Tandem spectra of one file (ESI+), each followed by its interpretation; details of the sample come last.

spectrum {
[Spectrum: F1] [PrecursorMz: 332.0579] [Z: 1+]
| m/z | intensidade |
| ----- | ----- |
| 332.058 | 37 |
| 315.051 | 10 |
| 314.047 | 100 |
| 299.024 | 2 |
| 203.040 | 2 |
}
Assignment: Ion formula probably C16H14NO5S+. Estimated probability 0.51. RT = 277 s.
Candidates for C16H13NO5S [M+H]+, with the chance of each: Altenusinoide B, COc1cc(O)c(C(=O)O)c(-c2cc(O)c3ncsc3c2C)c1: 0.17 | Altenusinoide A, COc1cc(O)c(C(=O)O)c(-c2c(C)cc(O)c3ncsc23)c1: 0.10 | other: 0.73
Fragment ions: 314.047 C16H12NO4S+ (loss of H2O) | 332.058 C16H14NO5S+ (precursor)

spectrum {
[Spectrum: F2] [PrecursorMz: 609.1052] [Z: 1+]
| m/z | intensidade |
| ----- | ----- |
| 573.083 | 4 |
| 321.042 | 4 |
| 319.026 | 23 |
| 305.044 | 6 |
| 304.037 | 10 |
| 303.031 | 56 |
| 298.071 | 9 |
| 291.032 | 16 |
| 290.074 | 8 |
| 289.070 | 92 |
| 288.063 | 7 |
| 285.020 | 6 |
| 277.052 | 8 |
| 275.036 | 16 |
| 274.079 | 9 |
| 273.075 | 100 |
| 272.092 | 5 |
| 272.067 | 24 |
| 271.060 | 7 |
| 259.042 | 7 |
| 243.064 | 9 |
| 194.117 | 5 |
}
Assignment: Ion C30H25O12S+, likely [M+H]+ of C30H24O12S; structure open. Estimated probability 0.75. RT = 288 s.
Fragment ions: 243.064 C14H11O4+ | 259.042 C14H11O3S+ | 271.060 C15H11O5+ | 272.067 C15H12O5+• | 273.075 C15H13O5+ | 275.036 C14H11O4S+ | 277.052 C14H13O4S+ | 285.020 C15H9O4S+ | 289.070 C15H13O6+ | 291.032 C14H11O5S+ | 303.031 C15H11O5S+ | 319.026 C15H11O6S+ | 321.042 C15H13O6S+

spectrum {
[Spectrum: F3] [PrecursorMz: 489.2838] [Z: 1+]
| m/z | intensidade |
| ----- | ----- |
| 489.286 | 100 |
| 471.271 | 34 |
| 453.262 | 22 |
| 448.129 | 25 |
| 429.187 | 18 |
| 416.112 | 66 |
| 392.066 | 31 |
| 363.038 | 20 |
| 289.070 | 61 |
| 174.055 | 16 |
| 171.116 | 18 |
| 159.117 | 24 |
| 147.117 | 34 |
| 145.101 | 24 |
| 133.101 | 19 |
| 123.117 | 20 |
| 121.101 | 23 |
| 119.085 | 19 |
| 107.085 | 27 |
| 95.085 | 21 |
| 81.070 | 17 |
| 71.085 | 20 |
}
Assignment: Ion formula C28H41O7+; adduct and structure open. This scan alone may not settle the call. Estimated probability 0.97. RT = 289 s.
Fragment ions: 71.085 C5H11+ | 81.070 C6H9+ | 95.085 C7H11+ | 107.085 C8H11+ | 119.085 C9H11+ | 121.101 C9H13+ | 123.117 C9H15+ | 133.101 C10H13+ | 145.101 C11H13+ | 147.117 C11H15+ | 159.117 C12H15+ | 171.116 C13H15+ | 289.070 C15H13O6+ | 453.262 C28H37O5+ (loss of 2 H2O) | 489.286 C28H41O7+ (precursor)

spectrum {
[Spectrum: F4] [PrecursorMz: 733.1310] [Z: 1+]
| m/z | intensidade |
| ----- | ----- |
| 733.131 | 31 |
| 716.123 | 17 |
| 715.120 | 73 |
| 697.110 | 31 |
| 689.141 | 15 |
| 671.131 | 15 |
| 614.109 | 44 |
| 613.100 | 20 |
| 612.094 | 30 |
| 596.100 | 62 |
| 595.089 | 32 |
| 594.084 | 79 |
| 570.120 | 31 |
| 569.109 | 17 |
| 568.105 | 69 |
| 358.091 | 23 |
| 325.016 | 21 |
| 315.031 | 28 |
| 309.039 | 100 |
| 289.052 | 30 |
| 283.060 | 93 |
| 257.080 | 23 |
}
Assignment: Neutral losses: H2O to 715.120, 2 H2O to 697.110, CO2 to 689.141. RT = 284 s

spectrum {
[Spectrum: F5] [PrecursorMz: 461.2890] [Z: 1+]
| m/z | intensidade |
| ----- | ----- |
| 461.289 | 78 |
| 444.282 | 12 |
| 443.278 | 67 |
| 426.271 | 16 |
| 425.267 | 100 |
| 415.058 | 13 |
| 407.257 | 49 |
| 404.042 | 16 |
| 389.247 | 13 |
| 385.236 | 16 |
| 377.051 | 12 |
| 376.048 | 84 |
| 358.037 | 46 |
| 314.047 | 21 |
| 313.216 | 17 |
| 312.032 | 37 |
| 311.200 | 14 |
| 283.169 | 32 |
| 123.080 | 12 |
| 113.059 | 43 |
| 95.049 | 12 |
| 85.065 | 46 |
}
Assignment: Ion C27H41O6+, likely [M+H]+ of C27H40O6; structure open. Estimated probability 0.76. RT = 280 s.
Fragment ions: 85.065 C5H9O+ | 95.049 C6H7O+ | 113.059 C6H9O2+ | 123.080 C8H11O+ | 283.169 C19H23O2+ | 311.200 C21H27O2+ | 313.216 C21H29O2+ | 385.236 C24H33O4+ (loss of C3H8O2) | 389.247 C27H33O2+ (loss of H8O4) | 407.257 C27H35O3+ (loss of 3 H2O) | 425.267 C27H37O4+ (loss of 2 H2O) | 443.278 C27H39O5+ (loss of H2O) | 461.289 C27H41O6+ (precursor)

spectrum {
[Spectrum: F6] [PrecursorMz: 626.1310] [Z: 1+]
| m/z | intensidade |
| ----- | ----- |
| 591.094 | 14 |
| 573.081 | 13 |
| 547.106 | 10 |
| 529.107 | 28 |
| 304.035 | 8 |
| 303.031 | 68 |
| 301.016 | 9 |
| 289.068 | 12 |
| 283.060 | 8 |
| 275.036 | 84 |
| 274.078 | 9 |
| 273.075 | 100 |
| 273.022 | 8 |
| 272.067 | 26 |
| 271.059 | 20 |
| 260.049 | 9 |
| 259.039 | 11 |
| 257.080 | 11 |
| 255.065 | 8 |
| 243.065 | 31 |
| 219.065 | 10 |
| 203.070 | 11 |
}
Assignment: Ion formula probably C30H28NO12S+. Estimated probability 0.63. RT = 279 s.
Fragment ions: 203.070 C12H11O3+ | 219.065 C12H11O4+ | 243.065 C14H11O4+ | 255.065 C15H11O4+ | 257.080 C15H13O4+ | 271.059 C15H11O5+ | 272.067 C15H12O5+• | 273.022 C14H9O4S+ | 273.075 C15H13O5+ | 283.060 C16H11O5+ | 289.068 C19H13OS+ | 301.016 C15H9O5S+ | 547.106 C29H23O9S+ (loss of CH5NO3) | 591.094 C30H23O11S+ (loss of H2O + NH3)

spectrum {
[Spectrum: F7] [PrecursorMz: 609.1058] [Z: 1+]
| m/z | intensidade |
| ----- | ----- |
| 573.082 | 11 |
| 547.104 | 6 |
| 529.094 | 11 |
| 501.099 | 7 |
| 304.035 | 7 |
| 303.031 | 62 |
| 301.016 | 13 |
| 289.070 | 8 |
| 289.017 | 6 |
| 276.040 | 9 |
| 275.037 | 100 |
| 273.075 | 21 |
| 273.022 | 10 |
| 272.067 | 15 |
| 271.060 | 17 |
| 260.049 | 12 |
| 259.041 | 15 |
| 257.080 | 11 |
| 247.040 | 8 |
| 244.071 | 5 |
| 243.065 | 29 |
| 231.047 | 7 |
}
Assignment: Ion formula probably C30H25O12S+. This scan alone may not settle the call. Estimated probability 0.87. RT = 277 s.
Fragment ions: 231.047 C13H11O2S+ | 243.065 C14H11O4+ | 257.080 C15H13O4+ | 260.049 C14H12O3S+• | 271.060 C15H11O5+ | 272.067 C15H12O5+• | 273.022 C14H9O4S+ | 273.075 C15H13O5+ | 275.037 C14H11O4S+ | 289.017 C14H9O5S+ | 289.070 C15H13O6+ | 301.016 C15H9O5S+ | 303.031 C15H11O5S+ | 501.099 C28H21O7S+ | 529.094 C29H21O8S+ (loss of CH4O4) | 547.104 C29H23O9S+ (loss of CH2O3)

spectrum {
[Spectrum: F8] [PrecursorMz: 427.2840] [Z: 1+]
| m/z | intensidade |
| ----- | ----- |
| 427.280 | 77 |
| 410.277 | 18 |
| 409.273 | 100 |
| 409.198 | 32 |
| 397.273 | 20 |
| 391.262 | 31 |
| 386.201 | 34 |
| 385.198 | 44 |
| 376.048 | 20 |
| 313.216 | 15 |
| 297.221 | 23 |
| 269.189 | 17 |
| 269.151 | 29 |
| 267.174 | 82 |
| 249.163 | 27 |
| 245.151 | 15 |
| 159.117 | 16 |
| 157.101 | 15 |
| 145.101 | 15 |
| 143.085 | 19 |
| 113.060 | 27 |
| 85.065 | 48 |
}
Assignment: Neutral losses: H2O to 409.273, CH2O to 397.273, 2 H2O to 391.262. Formula candidates: C27H39O4+ 0.88. Assuming C27H39O4+: fragment formulas: 409.273 C27H37O3+, 397.273 C26H37O3+, 391.262 C27H35O2+, 313.216 C21H29O2+, 297.221 C21H29O+, 269.189 C19H25O+, 267.174 C19H23O+, 249.163 C19H21+, 159.117 C12H15+, 157.101 C12H13+, 145.101 C11H13+, 143.085 C11H11+, 113.060 C6H9O2+, 85.065 C5H9O+. RT = 283 s

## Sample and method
Species: Alternaria
Instrument: Q Exactive
Sample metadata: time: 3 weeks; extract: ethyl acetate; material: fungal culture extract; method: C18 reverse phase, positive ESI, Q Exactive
Data set: Chemical and Genetic Fungal Diversity
Keywords: LCMS, ALTERNARIA
